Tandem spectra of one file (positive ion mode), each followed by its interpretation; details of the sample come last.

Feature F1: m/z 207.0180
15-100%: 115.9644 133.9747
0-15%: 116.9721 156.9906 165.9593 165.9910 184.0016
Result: Likely inorganic or metal-containing ion. Confidence 0.80. RT = 9.0 min

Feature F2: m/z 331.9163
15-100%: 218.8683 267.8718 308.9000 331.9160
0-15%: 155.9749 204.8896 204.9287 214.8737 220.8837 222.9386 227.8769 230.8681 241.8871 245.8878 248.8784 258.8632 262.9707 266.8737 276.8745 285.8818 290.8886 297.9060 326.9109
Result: Likely inorganic or metal-containing ion. Confidence 0.80. RT = 9.0 min

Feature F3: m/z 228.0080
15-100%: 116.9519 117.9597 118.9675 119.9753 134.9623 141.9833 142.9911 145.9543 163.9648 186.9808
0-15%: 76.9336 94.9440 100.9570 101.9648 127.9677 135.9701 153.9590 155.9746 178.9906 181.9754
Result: Likely inorganic or metal-containing ion. Confidence 0.80. RT = 9.1 min

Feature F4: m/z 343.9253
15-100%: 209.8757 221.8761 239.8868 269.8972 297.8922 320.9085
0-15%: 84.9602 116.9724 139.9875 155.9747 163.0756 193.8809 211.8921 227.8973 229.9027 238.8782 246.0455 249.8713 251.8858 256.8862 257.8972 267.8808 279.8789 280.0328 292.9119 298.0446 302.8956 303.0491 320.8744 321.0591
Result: Likely inorganic or metal-containing ion. Confidence 0.80. RT = 9.1 min

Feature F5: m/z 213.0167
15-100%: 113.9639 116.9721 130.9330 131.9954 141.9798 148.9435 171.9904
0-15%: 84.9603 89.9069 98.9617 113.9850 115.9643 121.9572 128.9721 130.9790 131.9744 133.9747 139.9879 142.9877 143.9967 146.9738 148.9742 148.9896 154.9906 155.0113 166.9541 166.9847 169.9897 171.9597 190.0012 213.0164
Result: Likely inorganic or metal-containing ion. Confidence 0.65. RT = 9.1 min

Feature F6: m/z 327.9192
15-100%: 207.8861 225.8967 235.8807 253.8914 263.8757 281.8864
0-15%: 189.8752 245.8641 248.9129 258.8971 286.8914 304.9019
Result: Likely inorganic or metal-containing ion. Confidence 0.80. RT = 9.1 min

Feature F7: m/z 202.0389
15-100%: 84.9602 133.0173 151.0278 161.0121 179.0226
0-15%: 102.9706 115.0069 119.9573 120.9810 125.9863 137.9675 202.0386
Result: Reads as calcium adduct ion (CaC6H12NO4+). Confidence 0.94. RT = 9.1 min

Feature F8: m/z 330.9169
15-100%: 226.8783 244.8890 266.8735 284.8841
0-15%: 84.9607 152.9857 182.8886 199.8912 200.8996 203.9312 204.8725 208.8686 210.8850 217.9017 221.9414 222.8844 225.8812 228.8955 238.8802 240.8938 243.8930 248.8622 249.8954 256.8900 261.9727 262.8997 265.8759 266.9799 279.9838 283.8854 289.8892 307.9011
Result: Likely inorganic or metal-containing ion. Confidence 0.80. RT = 9.1 min

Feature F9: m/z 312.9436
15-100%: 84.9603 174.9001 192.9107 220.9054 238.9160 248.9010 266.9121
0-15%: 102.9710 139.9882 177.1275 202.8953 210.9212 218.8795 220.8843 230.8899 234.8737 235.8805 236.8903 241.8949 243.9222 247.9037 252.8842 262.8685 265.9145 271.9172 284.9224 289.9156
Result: Likely inorganic or metal-containing ion. Confidence 0.80. RT = 9.1 min

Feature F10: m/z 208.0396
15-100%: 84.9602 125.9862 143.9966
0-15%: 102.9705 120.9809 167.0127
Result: Reads as calcium adduct ion (CaC7H10N3O2+). Confidence 0.80. RT = 9.1 min

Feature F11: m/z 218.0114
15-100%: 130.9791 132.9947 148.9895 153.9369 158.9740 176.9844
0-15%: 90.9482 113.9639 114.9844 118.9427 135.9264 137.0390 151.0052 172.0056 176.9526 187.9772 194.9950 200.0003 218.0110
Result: Likely inorganic or metal-containing ion. Confidence 0.80. RT = 9.1 min

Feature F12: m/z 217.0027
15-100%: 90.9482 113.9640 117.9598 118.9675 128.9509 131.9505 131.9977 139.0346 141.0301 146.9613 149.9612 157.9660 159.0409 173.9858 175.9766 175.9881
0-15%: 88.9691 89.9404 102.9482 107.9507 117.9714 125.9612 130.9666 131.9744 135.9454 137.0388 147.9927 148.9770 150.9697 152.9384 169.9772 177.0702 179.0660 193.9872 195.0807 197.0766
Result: Likely inorganic or metal-containing ion. Confidence 0.80. RT = 9.1 min

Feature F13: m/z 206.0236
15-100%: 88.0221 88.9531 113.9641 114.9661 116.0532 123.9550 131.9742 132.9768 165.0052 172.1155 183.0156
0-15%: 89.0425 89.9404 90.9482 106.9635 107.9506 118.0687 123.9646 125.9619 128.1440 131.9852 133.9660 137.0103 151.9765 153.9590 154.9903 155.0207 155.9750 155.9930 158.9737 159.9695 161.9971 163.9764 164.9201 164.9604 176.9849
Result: Reads as iron adduct ion (FeC6H14O4+). Confidence 0.96. RT = 9.2 min

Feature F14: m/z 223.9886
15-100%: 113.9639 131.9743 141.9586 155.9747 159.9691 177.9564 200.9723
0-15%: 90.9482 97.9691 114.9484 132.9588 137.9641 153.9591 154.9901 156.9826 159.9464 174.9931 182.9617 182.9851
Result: Likely inorganic or metal-containing ion. Confidence 0.80. RT = 9.2 min

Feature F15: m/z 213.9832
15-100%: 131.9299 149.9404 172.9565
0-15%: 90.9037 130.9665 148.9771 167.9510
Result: Likely inorganic or metal-containing ion. Confidence 0.80. RT = 9.3 min

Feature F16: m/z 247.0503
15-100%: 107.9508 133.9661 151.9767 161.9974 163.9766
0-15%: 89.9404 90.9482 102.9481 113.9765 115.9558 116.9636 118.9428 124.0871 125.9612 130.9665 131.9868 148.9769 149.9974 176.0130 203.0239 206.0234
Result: Likely inorganic or metal-containing ion. Confidence 0.80. RT = 9.3 min

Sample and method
MS platform: Q-Exactive
Run type: pooled QC
Dataset: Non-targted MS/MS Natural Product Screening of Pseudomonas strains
Keywords: Natural Product Discovery, Pseudomonas, MS/MS
